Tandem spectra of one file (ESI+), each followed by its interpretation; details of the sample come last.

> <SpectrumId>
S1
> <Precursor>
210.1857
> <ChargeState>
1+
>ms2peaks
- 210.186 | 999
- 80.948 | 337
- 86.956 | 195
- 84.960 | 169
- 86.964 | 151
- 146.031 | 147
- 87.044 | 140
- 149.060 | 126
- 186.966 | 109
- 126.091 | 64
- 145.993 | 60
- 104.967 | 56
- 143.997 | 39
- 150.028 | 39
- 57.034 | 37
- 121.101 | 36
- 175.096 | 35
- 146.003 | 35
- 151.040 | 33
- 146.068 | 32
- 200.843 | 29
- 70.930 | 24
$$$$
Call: Ion formula C13H24NO+; adduct and structure open. This scan alone may not settle the call. Much of the strong signal is not assigned to this ion. RT = 270 s

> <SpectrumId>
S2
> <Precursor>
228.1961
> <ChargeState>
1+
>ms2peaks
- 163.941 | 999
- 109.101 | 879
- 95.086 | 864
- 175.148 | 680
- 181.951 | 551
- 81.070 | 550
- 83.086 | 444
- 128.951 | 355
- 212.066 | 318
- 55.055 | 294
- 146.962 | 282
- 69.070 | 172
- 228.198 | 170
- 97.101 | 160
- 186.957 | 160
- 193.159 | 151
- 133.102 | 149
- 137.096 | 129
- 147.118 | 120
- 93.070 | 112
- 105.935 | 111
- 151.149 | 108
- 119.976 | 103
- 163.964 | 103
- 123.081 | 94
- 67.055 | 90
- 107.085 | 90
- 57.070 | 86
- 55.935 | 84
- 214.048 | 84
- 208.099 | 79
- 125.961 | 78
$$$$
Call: Mass differences fit H2O + NH3 to 193.159. Peaks explained: 175.148 C13H19+, 109.101 C8H13+, 95.086 C7H11+. Ion formula C13H26NO2+; adduct and structure open. Confidence 1.00. RT = 280 s

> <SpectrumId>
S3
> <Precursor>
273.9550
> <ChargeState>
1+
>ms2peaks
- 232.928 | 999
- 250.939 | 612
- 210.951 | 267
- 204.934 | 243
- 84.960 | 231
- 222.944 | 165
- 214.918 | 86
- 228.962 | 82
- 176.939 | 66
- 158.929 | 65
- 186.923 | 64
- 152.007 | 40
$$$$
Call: Likely inorganic or metal-containing ion. Confidence 0.80. RT = 285 s

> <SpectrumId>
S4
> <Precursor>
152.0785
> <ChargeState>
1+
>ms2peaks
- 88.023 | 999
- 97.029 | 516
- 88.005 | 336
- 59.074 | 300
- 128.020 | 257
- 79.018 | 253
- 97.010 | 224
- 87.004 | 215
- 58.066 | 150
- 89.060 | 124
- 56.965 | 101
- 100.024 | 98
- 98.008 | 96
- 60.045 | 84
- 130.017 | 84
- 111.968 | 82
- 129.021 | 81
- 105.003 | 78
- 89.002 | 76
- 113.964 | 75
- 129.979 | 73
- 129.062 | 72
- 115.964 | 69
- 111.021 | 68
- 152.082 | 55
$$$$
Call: Formula: undetermined. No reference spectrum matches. RT = 302 s

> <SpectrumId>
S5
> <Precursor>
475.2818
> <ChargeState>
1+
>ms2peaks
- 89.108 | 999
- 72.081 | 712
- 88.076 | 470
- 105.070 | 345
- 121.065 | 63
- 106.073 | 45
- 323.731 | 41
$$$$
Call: Candidate ion formulas, none certain: C26H39N2O6+, score 0.37. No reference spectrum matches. RT = 306 s

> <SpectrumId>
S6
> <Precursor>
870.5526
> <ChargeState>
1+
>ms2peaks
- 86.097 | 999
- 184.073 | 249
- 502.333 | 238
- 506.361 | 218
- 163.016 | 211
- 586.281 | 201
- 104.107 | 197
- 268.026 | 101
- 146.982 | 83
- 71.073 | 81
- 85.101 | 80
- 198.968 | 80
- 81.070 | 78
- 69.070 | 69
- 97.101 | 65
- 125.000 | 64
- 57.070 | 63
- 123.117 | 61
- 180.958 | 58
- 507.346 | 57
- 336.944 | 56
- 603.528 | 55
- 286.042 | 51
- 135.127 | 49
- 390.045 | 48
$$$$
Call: Formula: undetermined. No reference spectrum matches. RT = 444 s

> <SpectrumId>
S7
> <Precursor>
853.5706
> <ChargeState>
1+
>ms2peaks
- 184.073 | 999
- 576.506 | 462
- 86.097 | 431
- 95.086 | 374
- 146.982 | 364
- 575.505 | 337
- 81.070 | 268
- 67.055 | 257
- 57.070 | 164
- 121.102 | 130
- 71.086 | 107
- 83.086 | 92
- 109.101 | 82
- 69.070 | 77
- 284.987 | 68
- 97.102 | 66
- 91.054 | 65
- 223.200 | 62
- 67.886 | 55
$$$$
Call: Fragment formulas: 184.073 C5H15NO4P+, 95.086 C7H11+, 86.097 C5H12N+. Ion formula probably C46H82N2O10P+. Confidence 0.51. RT = 463 s

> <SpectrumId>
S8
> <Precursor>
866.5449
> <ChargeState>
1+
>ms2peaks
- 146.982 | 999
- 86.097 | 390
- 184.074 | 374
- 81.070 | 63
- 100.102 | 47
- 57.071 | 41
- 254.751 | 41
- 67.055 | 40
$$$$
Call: Formula: undetermined. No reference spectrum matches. RT = 470 s

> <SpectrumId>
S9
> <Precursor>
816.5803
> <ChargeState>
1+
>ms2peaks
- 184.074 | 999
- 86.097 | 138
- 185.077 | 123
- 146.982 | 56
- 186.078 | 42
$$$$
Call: Ion formula probably C44H83NO10P+. Confidence 0.81. RT = 471 s

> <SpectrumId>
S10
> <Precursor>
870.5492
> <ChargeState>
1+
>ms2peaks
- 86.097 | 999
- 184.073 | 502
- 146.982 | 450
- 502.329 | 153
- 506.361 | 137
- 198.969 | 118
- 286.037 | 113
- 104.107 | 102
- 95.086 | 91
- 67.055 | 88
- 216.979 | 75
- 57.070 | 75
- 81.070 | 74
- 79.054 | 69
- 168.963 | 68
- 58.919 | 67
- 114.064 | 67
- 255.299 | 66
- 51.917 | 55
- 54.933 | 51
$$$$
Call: Ion formula probably C46H81NO12P+. This scan alone may not settle the call. Confidence 0.72. RT = 474 s.
Chance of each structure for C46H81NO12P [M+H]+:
  0.09 CCCCCC(O)C=CC1C(=O)CC(O)C1CCCCCCC(=O)OC(COC(=O)CCCCCCCCc1oc(CCC)c(C)c1C)COP(=O)(O)OCC[N+](C)(C)C
  0.05 CCCCCC(O)C=CC1C(=O)CC(O)C1CCCCCCC(=O)OCC(COP(=O)(O)OCC[N+](C)(C)C)OC(=O)CCCCCCCCc1oc(CCC)c(C)c1C
  0.86 not listed

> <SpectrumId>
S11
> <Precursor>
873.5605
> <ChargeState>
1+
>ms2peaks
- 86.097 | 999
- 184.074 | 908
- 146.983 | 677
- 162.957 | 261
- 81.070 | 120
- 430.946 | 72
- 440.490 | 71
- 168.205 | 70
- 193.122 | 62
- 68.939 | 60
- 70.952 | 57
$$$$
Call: Formula: undetermined. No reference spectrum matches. RT = 477 s

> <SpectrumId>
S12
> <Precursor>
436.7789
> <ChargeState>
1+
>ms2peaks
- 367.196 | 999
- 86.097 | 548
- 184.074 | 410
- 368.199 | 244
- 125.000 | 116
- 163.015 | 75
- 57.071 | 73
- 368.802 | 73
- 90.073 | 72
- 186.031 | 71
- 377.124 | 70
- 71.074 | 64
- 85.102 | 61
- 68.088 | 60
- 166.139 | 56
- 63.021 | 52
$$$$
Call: Formula: undetermined. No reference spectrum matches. RT = 493 s

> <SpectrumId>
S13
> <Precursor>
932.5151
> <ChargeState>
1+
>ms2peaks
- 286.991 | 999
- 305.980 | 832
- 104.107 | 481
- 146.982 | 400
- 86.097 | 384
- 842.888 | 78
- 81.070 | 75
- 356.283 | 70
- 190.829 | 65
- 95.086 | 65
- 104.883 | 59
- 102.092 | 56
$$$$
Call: Formula: undetermined. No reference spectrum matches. RT = 494 s

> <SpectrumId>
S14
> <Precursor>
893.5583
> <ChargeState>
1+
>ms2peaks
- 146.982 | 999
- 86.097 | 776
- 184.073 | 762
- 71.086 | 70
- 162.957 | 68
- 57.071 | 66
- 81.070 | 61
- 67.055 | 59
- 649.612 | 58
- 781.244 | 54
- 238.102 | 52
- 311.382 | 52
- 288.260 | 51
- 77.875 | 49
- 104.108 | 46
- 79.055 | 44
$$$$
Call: Formula: undetermined. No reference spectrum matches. RT = 496 s

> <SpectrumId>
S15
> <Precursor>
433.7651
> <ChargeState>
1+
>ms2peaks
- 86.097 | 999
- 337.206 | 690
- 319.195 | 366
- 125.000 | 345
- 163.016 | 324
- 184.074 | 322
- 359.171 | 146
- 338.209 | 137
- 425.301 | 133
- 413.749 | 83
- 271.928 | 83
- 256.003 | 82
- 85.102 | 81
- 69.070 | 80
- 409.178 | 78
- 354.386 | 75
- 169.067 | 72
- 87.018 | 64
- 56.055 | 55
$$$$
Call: Formula: undetermined. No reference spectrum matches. RT = 497 s

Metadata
Run details: blank injection
